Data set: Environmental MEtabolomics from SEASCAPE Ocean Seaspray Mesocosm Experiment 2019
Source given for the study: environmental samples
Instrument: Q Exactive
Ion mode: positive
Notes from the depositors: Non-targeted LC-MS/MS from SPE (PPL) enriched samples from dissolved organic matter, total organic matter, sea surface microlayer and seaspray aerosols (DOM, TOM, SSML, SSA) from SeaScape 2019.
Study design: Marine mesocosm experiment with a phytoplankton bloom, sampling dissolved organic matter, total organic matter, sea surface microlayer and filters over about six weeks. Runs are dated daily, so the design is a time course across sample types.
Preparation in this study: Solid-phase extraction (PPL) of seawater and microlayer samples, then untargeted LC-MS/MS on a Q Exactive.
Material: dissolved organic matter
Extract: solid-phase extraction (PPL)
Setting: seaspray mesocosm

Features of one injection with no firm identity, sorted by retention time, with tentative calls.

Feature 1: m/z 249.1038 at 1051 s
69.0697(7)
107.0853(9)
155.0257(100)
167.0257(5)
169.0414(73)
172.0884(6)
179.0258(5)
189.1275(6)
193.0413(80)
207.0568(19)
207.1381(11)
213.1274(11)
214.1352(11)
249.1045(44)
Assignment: Best ion formula, uncertain: C15H18ClO+.

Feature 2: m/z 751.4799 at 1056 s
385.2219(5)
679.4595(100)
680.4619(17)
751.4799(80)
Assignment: Ion C36H72NaO14+, likely [M+Na]+ of C36H72O14; structure open. Likely class: Organooxygen compounds. Another ion of the same compound would help confirm this.

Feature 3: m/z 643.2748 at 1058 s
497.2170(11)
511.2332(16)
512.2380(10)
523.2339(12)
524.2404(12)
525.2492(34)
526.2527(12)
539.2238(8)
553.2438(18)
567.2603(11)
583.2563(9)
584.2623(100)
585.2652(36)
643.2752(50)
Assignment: Ion C35H39N4O8+, likely [M+H]+ of C35H38N4O8; structure open.

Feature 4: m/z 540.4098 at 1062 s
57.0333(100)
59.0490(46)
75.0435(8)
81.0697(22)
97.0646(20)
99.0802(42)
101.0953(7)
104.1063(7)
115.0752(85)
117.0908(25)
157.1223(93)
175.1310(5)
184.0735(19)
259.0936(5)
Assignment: Ion C27H58NO9+, likely [M+NH4]+ of C27H54O9; structure open. Likely class: Organooxygen compounds.
Structure candidates for C27H54O9 [M+NH4]+, most likely first: C=CCOCC(C)OCC(C)OCC(C)OCC(C)OCC(C)OCC(C)OCC(C)OCC(C)O (in silico), p=19%; C=CCOC(C)COC(C)COC(C)COC(C)COC(C)COC(C)COC(C)COC(C)CO (in silico), p=3%; other, p=78%

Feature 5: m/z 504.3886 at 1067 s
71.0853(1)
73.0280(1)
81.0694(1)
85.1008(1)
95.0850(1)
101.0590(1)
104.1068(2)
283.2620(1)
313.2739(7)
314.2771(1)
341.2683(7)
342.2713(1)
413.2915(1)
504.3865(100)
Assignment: Ranked ion formulas (unconfirmed): C27H54NO7+ 0.73. Fragments with one fitting formula: 104.1068 C5H14NO+, 101.0590 C5H9O2+, 81.0694 C6H9+, 73.0280 C3H5O2+, 71.0853 C5H11+. Possible markers: 104.1068 (choline).

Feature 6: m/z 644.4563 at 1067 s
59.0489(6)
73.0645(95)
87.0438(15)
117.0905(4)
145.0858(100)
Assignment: Ion C31H66NO12+, likely [M+NH4]+ of C31H62O12; structure open.

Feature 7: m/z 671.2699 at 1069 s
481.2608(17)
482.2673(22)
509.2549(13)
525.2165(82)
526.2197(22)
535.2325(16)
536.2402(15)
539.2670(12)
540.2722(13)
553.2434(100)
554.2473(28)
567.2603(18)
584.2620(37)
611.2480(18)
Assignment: Ranked ion formulas (unconfirmed): C36H39N4O9+ 0.21. Losses from the precursor: C2H4O2 to 611.2480.

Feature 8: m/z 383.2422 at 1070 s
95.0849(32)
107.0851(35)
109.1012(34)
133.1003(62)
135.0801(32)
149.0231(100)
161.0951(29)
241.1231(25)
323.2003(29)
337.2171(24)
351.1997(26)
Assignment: Best ion formula, uncertain: C21H35O6+.

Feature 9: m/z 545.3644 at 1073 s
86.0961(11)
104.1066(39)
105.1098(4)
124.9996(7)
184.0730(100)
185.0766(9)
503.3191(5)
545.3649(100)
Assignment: Fragments with one fitting formula: 104.1066 C5H14NO+, 86.0961 C5H12N+. Possible markers: 104.1066 (choline).

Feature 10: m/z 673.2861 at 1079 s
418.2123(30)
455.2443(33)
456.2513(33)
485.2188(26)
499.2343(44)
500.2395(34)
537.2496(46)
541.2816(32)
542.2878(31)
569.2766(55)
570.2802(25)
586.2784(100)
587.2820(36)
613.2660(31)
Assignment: Ion C36H41N4O9+, likely [M+H]+ of C36H40N4O9; structure open. This scan alone may not settle the call.

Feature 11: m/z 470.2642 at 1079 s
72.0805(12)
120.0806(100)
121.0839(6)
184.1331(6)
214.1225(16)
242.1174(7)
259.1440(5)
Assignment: Best ion formula, uncertain: C26H36N3O5+.

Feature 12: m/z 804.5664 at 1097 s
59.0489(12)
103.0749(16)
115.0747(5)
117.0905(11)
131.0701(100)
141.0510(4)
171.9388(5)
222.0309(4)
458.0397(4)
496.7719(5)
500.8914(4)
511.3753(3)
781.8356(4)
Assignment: Ion C39H82NO15+, likely [M+NH4]+ of C39H78O15; structure open.
Structure candidates for C39H78O15 [M+NH4]+, most likely first: CC(O)COC(C)COC(C)COC(C)COC(C)COC(C)COC(C)COC(C)COC(C)COC(C)COC(C)COC(C)COC(C)C(=O)O (in silico), p=7%; CC(O)COC(C)COC(C)COC(C)COC(C)COC(C)COC(C)COC(C)COC(C)COC(C)COC(C)COC(C)COCCC(=O)O, p=6%; other, p=87%

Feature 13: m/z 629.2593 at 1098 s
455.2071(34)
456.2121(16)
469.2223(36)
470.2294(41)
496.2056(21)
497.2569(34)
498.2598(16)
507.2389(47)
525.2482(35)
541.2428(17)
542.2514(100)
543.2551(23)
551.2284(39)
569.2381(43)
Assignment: Ranked ion formulas (unconfirmed): C34H37N4O8+ 0.17. Losses from the precursor: C2H4O2 to 569.2381.

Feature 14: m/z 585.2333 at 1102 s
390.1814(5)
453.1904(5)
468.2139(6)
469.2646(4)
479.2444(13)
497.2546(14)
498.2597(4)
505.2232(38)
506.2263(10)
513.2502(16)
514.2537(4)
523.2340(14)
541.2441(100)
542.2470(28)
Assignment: Ion C32H33N4O7+, likely [M+H]+ of C32H32N4O7; structure open.

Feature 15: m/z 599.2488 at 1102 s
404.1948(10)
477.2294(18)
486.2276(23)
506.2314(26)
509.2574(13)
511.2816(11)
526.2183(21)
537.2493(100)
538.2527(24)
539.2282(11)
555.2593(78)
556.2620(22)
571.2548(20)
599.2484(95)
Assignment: Ion C33H35N4O7+, likely [M+H]+ of C33H34N4O7; structure open.

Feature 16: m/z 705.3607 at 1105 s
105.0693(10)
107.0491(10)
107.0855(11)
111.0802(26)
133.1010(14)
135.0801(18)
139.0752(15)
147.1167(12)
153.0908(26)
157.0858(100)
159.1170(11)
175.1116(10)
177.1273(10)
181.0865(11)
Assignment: Ranked ion formulas (unconfirmed): C41H53O10+ 0.10. Fragments with one fitting formula: 157.0858 C8H13O3+, 153.0908 C9H13O2+, 139.0752 C8H11O2+, 135.0801 C9H11O+, 111.0802 C7H11O+.

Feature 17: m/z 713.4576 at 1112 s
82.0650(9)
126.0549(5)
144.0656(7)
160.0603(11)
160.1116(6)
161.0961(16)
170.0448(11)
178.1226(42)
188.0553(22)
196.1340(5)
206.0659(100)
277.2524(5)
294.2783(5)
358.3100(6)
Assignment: Best ion formula, uncertain: C37H65N2O11+.

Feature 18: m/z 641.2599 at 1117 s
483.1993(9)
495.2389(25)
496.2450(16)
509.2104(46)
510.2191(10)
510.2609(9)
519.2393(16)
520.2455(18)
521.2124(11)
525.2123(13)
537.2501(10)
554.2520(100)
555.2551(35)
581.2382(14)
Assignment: Ion C35H37N4O8+, likely [M+H]+ of C35H36N4O8; structure open. This scan alone may not settle the call.

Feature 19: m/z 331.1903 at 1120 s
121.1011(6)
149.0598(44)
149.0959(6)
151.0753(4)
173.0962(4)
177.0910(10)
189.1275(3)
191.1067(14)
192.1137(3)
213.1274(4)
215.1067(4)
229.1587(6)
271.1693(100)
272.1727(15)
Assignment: Ion C20H27O4+, likely [M+H]+ of C20H26O4; structure open.

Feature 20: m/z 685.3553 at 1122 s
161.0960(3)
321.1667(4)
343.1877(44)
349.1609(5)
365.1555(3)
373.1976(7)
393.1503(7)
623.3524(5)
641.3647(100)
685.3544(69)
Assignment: Ion C36H54NaO11+, likely [M+Na]+ of C36H54O11; structure open.

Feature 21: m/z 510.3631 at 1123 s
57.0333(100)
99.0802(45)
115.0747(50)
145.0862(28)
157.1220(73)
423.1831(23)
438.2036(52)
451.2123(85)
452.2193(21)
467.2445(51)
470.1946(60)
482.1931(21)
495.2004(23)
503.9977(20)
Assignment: Best ion formula, uncertain: C25H52NO9+. This scan alone may not settle the call. Much of the strong signal is not assigned to this ion.

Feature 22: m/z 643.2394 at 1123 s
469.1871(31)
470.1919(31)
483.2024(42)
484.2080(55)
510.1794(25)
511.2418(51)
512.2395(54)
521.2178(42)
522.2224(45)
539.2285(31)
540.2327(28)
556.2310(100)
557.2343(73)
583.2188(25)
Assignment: Ion C34H35N4O9+, likely [M+H]+ of C34H34N4O9; structure open. This scan alone may not settle the call.

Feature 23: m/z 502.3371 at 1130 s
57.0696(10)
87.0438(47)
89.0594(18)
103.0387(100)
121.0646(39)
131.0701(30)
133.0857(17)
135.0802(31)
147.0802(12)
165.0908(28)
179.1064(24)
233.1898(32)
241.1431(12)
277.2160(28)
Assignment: [M+NH4]+ of C26H44O8; best candidate, uncertain: CC(C)(C)CC(C)(C)c1ccc(OCCOCCOCCOCCOCCOCC(=O)O)cc1.
Structure candidates for C26H44O8 [M+NH4]+, most likely first: CC(C)(C)CC(C)(C)c1ccc(OCCOCCOCCOCCOCCOCC(=O)O)cc1, p=57%; CCCCCCCCc1ccc(OCCOCCOCCOCCOCCOCC(=O)O)cc1, p=12%; CCCCCC(C)(C)c1ccc(OCCOCCOCCOCCOCCOCC(=O)O)cc1, p=3%; other, p=28%

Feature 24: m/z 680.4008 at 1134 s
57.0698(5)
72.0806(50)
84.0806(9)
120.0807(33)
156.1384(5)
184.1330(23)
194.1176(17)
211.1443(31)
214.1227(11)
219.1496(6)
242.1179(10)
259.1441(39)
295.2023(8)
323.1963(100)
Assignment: Best ion formula, uncertain: C36H58NO11+. Another ion of the same compound would help confirm this.

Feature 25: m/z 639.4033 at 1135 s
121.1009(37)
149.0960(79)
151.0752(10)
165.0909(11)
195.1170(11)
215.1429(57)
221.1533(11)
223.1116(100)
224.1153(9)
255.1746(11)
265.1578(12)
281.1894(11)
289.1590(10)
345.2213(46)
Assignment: Best ion formula, uncertain: C42H55O5+.

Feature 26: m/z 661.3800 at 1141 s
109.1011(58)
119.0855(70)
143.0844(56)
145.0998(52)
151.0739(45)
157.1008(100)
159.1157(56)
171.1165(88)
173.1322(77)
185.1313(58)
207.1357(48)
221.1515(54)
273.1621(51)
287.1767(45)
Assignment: Fragments with one fitting formula: 173.1322 C13H17+, 171.1165 C13H15+, 157.1008 C12H13+, 119.0855 C9H11+, 109.1011 C8H13+.

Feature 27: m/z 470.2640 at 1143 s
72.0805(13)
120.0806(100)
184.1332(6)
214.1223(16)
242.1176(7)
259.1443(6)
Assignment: Best ion formula, uncertain: C26H36N3O5+.

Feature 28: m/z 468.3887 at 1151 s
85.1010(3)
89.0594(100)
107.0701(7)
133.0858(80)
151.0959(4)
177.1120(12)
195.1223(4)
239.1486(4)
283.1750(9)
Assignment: Ion C24H54NO7+, likely [M+NH4]+ of C24H50O7; structure open. Likely class: Organooxygen compounds.
Structure candidates for C24H50O7 [M+NH4]+, most likely first: Hexaethylene glycol monododecyl ether, CCCCCCCCCCCCOCCOCCOCCOCCOCCOCCO, p=38%; CCCCCCCCCCC(C)OCCOCCOCCOCCOCCOCCO (in silico), p=5%; other, p=57%

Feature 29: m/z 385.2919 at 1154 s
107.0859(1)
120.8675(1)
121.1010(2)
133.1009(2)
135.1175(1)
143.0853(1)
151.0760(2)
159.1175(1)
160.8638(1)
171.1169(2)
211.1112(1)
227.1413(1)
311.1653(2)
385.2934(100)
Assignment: The ion is C20H42NaO5+. Another ion of the same compound would help confirm this.
